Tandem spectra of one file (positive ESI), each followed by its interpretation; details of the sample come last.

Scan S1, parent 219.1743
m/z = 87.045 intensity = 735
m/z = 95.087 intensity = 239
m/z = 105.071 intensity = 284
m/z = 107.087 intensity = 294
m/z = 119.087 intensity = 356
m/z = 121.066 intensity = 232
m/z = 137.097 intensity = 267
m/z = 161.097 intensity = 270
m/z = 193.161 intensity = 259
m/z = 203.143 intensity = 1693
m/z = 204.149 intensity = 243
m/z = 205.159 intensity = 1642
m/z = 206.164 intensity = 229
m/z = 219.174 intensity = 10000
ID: Best ion formula, uncertain: C15H23O+. It comes off at 0.3 min.
Structure candidates for C15H24O2 [M+H-H2O]+, most likely first: 0.48 3,5-Di-tert-butyl-4-hydroxybenzyl alcohol, CC(C)(C)c1cc(CO)cc(C(C)(C)C)c1O; 0.07 2,6-di-tert-butyl-4-methoxyphenol, COc1cc(C(C)(C)C)c(O)c(C(C)(C)C)c1; 0.03 2,5-Di-tert-butyl-4-methoxyphenol, COc1cc(C(C)(C)C)c(O)cc1C(C)(C)C; 0.42 other
Annotated peaks: 95.087 C7H11+ (C8H12O lost); 105.071 C8H9+ (C7H14O lost); 107.087 C8H11+ (C7H12O lost); 119.087 C9H11+ (C6H12O lost); 121.066 C8H9O+ (C7H14 lost); 137.097 C9H13O+ (C6H10 lost); 161.097 C11H13O+ (C4H10 lost); 203.143 C14H19O+ (CH4 lost); 205.159 C14H21O+ (CH2 lost); 219.174 precursor

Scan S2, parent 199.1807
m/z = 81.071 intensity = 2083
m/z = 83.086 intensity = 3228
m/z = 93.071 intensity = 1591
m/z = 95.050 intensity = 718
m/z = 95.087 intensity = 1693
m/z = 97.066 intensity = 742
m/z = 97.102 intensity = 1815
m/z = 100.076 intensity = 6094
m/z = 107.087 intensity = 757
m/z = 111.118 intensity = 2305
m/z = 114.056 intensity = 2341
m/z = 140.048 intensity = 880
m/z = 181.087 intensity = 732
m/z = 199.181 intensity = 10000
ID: Best ion formula, uncertain: C11H23N2O+. The call may need more than this one scan. It comes off at 0.4 min.
Structure candidates for C11H22N2O [M+H]+, most likely first: 0.16 3-cyclohexyl-1,1-diethylurea, CCN(CC)C(=O)NC1CCCCC1; 0.84 other
Annotated peaks: 81.071 C6H9+ (C5H14N2O lost); 83.086 C6H11+ (C5H12N2O lost); 93.071 C7H9+ (C4H14N2O lost); 95.050 C6H7O+ (C5H16N2 lost); 95.087 C7H11+ (C4H12N2O lost); 97.066 C6H9O+ (C5H14N2 lost); 97.102 C7H13+ (C4H10N2O lost); 100.076 C5H10NO+ (C6H13N lost); 107.087 C8H11+ (C3H12N2O lost); 111.118 C8H15+ (C3H8N2O lost); 199.181 precursor

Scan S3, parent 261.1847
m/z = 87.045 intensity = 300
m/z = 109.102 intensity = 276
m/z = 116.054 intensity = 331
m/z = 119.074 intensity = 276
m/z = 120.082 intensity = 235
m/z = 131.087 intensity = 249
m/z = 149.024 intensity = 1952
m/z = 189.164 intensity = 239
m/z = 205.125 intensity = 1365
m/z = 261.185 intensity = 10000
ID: Low-mass fragments fit 109.102 C8H13+, 87.045 C4H7O2+. It comes off at 0.4 min.

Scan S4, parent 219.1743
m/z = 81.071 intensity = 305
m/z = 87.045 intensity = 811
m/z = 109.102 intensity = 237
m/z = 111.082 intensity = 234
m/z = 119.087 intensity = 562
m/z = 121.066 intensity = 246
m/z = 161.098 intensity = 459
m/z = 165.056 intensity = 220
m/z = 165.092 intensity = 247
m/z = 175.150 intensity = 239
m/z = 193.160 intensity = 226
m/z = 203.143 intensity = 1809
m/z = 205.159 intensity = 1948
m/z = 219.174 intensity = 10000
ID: Best ion formula, uncertain: C15H23O+. It comes off at 0.4 min.
Structure candidates for C15H24O2 [M+H-H2O]+, most likely first: 0.49 3,5-Di-tert-butyl-4-hydroxybenzyl alcohol, CC(C)(C)c1cc(CO)cc(C(C)(C)C)c1O; 0.07 2,6-di-tert-butyl-4-methoxyphenol, COc1cc(C(C)(C)C)c(O)c(C(C)(C)C)c1; 0.03 2,5-Di-tert-butyl-4-methoxyphenol, COc1cc(C(C)(C)C)c(O)cc1C(C)(C)C; 0.41 other
Annotated peaks: 81.071 C6H9+ (C9H14O lost); 109.102 C8H13+ (C7H10O lost); 111.082 C7H11O+ (C8H12 lost); 119.087 C9H11+ (C6H12O lost); 121.066 C8H9O+ (C7H14 lost); 161.098 C11H13O+ (C4H10 lost); 175.150 C13H19+ (C2H4O lost); 193.160 C13H21O+ (C2H2 lost); 203.143 C14H19O+ (CH4 lost); 205.159 C14H21O+ (CH2 lost); 219.174 precursor

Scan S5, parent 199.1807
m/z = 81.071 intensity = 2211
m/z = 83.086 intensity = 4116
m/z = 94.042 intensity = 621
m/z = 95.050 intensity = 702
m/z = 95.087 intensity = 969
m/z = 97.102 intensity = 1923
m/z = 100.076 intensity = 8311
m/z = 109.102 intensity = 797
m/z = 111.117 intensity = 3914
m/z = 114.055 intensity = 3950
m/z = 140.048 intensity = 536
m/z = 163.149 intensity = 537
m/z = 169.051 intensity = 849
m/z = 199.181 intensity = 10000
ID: Best ion formula, uncertain: C11H23N2O+. The call may need more than this one scan. It comes off at 0.5 min.
Structure candidates for C11H22N2O [M+H]+, most likely first: 0.13 3-cyclohexyl-1,1-diethylurea, CCN(CC)C(=O)NC1CCCCC1; 0.87 other
Annotated peaks: 81.071 C6H9+ (C5H14N2O lost); 83.086 C6H11+ (C5H12N2O lost); 95.050 C6H7O+ (C5H16N2 lost); 95.087 C7H11+ (C4H12N2O lost); 97.102 C7H13+ (C4H10N2O lost); 100.076 C5H10NO+ (C6H13N lost); 109.102 C8H13+ (C3H10N2O lost); 111.117 C8H15+ (C3H8N2O lost); 199.181 precursor

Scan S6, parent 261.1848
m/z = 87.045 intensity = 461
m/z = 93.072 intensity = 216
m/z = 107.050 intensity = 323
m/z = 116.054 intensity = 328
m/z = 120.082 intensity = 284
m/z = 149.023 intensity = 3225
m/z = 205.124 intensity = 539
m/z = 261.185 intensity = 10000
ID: Losses from the precursor: C4H8 to 205.124. Low-mass fragments fit 93.072 C7H9+, 87.045 C4H7O2+. It comes off at 0.5 min.

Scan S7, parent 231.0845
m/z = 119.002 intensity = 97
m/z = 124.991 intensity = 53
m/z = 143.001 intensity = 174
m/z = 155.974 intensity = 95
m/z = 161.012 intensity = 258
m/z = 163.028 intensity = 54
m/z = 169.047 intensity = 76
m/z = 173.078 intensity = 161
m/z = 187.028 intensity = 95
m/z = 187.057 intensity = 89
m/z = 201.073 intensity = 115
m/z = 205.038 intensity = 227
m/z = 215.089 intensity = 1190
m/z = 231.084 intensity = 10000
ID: Composition C8H16NaO6+; not identified further. A better scan would help confirm this. It comes off at 0.5 min.

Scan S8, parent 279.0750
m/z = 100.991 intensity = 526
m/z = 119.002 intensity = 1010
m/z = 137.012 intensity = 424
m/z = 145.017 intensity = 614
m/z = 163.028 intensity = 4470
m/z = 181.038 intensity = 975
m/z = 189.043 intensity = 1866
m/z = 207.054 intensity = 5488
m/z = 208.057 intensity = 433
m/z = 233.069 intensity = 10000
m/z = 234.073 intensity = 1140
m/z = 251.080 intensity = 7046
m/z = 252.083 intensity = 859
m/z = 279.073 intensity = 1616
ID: Reads as metal adduct ion. It comes off at 0.5 min.

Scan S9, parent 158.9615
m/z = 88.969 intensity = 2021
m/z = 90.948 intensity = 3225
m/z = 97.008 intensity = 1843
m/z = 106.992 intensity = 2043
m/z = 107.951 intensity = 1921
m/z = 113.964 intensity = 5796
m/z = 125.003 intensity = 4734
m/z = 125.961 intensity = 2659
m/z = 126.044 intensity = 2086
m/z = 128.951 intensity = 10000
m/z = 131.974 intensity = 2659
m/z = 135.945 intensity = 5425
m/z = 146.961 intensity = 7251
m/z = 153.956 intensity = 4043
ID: Reads as inorganic or metal-containing ion. It comes off at 0.5 min.

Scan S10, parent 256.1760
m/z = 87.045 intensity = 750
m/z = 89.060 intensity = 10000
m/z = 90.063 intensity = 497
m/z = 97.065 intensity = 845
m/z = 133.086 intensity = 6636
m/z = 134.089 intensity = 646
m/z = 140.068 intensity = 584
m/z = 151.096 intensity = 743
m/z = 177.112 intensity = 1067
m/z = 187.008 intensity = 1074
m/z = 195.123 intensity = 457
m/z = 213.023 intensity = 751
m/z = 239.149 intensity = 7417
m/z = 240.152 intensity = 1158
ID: Likely pentaethylene glycol, OCCOCCOCCOCCOCCO (C10H22O6, [M+NH4]+). Likely class: Organooxygen compounds. It comes off at 0.6 min.
Structure candidates for C10H22O6 [M+NH4]+, most likely first: 0.89 pentaethylene glycol, OCCOCCOCCOCCOCCO; 0.11 other
Annotated peaks: 87.045 C4H7O2+ (C6H19NO4 lost); 89.060 C4H9O2+ (*CCOCCO); 97.065 C6H9O+ (C4H17NO5 lost); 151.096 C6H15O4+ (*OCCOCCOCCO); 195.123 C8H19O5+ (*OCCOCCOCCOCCO); 239.149 C10H23O6+ (NH3 lost)

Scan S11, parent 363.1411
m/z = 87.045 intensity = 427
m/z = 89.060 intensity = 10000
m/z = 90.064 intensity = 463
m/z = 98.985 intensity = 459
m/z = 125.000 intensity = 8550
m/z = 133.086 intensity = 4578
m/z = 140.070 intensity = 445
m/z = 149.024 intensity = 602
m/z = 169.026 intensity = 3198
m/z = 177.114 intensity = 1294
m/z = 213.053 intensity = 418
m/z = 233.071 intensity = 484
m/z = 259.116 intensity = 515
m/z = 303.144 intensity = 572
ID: [M+H]+ of C12H27O10P; best candidate, uncertain: hexaethylene glycol monophosphate, O=P(O)(O)OCCOCCOCCOCCOCCOCCO. It comes off at 0.6 min.
Structure candidates for C12H27O10P [M+H]+, most likely first: 0.63 hexaethylene glycol monophosphate, O=P(O)(O)OCCOCCOCCOCCOCCOCCO; 0.11 bis[2-[2-(2-hydroxyethoxy)ethoxy]ethyl] hydrogen phosphate, O=P(O)(OCCOCCOCCO)OCCOCCOCCO; 0.26 other
Annotated peaks: 87.045 C4H7O2+; 89.060 C4H9O2+; 98.985 H4O4P+; 125.000 C2H6O4P+; 149.024 C8H5O3+; 169.026 C4H10O5P+ (C8H18O5 lost); 213.053 C6H14O6P+ (C6H14O4 lost); 259.116 C12H19O6+ (H9O4P lost)

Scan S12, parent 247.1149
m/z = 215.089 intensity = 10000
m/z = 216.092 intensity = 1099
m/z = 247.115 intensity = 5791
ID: Best ion formula, uncertain: C9H20NaO6+. It comes off at 0.6 min.
Annotated peaks: 215.089 C8H16NaO5+ (CH4O lost); 247.115 precursor

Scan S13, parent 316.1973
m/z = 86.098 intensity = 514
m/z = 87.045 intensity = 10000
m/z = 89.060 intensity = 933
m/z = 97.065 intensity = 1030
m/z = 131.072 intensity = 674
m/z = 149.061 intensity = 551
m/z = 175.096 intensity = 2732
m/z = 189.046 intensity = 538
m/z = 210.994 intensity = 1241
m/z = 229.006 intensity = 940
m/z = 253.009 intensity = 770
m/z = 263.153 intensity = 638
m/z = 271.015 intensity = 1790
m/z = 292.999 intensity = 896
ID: Low-mass fragments fit 89.060 C4H9O2+, 87.045 C4H7O2+, 86.098 C5H12N+. It comes off at 0.6 min.

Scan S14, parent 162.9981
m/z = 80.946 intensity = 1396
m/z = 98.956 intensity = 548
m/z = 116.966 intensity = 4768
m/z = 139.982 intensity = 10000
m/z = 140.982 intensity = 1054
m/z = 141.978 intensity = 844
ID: Reads as inorganic or metal-containing ion. It comes off at 0.7 min.

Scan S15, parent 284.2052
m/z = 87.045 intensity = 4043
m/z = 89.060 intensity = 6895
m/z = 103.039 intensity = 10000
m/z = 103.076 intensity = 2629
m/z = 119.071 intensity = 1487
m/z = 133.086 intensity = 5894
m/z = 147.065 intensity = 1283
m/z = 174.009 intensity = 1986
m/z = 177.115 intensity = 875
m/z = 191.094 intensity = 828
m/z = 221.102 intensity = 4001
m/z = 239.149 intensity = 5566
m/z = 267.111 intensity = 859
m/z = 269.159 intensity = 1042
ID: Ion C12H30NO6+, likely [M+NH4]+ of C12H26O6; structure open. It comes off at 0.7 min.
Annotated peaks: 87.045 C4H7O2+ (C8H23NO4 lost); 89.060 C4H9O2+ (C8H21NO4 lost); 103.039 C4H7O3+ (C8H23NO3 lost); 103.076 C5H11O2+ (C7H19NO4 lost); 119.071 C5H11O3+ (C7H19NO3 lost); 147.065 C6H11O4+ (C6H19NO2 lost); 239.149 C10H23O6+ (C2H7N lost)

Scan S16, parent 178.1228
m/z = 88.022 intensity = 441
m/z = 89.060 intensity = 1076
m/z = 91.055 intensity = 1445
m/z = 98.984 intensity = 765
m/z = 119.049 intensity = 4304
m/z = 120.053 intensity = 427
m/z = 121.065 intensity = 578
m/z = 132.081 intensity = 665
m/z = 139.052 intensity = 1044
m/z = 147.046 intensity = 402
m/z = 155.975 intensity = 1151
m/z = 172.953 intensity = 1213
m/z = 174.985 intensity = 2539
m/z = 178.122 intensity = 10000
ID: Ion C11H16NO+, likely [M+H]+ of C11H15NO; structure open. It comes off at 0.7 min.

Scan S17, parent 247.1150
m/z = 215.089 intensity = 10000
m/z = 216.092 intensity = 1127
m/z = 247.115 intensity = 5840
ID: Best ion formula, uncertain: C9H20NaO6+. It comes off at 0.7 min.
Annotated peaks: 215.089 C8H16NaO5+ (CH4O lost); 247.115 precursor

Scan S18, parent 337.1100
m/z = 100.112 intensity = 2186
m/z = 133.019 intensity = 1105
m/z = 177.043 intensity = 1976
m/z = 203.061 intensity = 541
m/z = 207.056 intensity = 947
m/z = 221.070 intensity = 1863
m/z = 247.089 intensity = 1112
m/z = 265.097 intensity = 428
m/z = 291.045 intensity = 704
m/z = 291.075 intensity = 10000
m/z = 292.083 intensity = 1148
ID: Reads as metal adduct ion. It comes off at 0.7 min.

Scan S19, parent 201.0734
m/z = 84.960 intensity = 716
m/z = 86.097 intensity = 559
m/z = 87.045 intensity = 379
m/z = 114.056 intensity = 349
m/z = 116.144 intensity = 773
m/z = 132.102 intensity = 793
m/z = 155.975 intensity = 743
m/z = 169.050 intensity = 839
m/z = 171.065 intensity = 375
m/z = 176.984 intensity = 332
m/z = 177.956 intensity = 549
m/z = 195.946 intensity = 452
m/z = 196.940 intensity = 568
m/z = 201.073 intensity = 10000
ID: Losses from the precursor: CH2O to 171.065. Low-mass fragments fit 87.045 C4H7O2+. It comes off at 0.7 min.

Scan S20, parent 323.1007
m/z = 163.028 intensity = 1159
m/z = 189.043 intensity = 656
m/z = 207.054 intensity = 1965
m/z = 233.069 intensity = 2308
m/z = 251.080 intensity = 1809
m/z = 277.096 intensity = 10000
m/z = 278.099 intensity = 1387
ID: Reads as metal adduct ion. It comes off at 0.7 min.

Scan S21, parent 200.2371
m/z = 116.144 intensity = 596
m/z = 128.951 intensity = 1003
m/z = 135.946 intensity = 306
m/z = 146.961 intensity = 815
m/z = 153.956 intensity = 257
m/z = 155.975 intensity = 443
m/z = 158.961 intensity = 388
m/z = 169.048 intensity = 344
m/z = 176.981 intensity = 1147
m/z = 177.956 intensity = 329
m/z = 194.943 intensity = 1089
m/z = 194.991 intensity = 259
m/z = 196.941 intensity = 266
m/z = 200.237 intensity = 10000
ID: Reads as inorganic or metal-containing ion. It comes off at 0.7 min.

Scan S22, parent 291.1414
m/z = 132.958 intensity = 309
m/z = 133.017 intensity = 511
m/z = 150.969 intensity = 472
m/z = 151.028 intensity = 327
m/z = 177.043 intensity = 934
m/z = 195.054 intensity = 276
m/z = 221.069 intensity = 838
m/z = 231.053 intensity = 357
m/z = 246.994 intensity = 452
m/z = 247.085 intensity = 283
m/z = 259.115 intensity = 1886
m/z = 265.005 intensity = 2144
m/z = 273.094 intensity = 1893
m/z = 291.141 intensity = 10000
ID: Reads as calcium adduct ion (CaC11H27N2O2S+). It comes off at 0.8 min.

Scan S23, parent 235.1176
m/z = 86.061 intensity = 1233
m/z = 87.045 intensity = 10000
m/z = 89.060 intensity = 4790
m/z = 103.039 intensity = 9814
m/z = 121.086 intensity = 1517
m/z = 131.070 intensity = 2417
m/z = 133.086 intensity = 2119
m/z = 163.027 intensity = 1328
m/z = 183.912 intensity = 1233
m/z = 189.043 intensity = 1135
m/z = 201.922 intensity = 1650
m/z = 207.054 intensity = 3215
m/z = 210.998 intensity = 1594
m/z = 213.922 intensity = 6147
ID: Ion C10H19O6+, likely [M+H]+ of C10H18O6; structure open. It comes off at 0.8 min.
Annotated peaks: 87.045 C4H7O2+ (C6H12O4 lost); 89.060 C4H9O2+ (C6H10O4 lost); 103.039 C4H7O3+ (C6H12O3 lost); 121.086 C5H13O3+ (C5H6O3 lost); 131.070 C6H11O3+ (C4H8O3 lost)

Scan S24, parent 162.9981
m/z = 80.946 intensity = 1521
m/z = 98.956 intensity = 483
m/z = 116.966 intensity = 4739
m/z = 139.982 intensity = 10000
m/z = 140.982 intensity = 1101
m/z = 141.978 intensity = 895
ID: Reads as inorganic or metal-containing ion. It comes off at 0.8 min.

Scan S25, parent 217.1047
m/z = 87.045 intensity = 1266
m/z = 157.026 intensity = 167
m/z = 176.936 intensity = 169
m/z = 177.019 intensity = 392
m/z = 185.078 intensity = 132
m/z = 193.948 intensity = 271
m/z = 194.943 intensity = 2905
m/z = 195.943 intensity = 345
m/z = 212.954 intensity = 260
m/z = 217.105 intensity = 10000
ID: Reads as inorganic or metal-containing ion. It comes off at 0.8 min.

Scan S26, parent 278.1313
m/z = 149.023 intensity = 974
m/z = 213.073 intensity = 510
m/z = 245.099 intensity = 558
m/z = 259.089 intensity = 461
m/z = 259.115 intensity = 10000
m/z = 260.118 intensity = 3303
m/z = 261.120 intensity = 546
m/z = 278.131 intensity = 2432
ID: Tentative formulas, best first: C15H21NO2P+, score 0.76; C16H21ClNO+, score 0.12. The first would be C15H20NO2P as [M+H]+. It comes off at 0.8 min.

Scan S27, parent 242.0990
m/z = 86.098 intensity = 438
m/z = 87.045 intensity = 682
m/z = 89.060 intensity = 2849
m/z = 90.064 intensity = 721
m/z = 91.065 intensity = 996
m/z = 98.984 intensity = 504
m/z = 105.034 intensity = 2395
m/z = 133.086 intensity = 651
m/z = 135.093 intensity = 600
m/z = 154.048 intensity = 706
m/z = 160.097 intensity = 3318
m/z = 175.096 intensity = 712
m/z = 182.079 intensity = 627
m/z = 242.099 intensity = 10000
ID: Losses from the precursor: C2H4O2 to 182.079. Low-mass fragments fit 89.060 C4H9O2+, 87.045 C4H7O2+, 86.098 C5H12N+. Commonly read as 89.060 (polyethylene glycol unit), though other structures fit. It comes off at 0.8 min.

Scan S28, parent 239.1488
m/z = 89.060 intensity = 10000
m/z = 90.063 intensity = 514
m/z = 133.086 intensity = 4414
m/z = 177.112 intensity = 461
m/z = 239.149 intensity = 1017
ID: Likely pentaethylene glycol, OCCOCCOCCOCCOCCO (C10H22O6, [M+H]+). It comes off at 0.8 min.
Structure candidates for C10H22O6 [M+H]+, most likely first: 0.90 pentaethylene glycol, OCCOCCOCCOCCOCCO; 0.10 other
Annotated peaks: 89.060 C4H9O2+ (*CCOCCO); 239.149 precursor

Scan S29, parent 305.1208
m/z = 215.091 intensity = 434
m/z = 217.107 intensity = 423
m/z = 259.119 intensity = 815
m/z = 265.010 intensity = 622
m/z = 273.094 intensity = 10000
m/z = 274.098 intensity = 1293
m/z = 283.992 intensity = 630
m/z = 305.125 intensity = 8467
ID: Ion C11H22NaO8+, likely [M+Na]+ of C11H22O8; structure open. It comes off at 0.8 min.
Annotated peaks: 273.094 C10H18NaO7+ (CH4O lost)

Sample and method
Organism or sample type: Homo sapiens
MS platform: Q Exactive
Preparation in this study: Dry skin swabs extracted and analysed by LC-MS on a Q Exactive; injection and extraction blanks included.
Clinical group: post rupture
Material: skin swab, left hip (dry swab)
Time: 6 days since placement
Title: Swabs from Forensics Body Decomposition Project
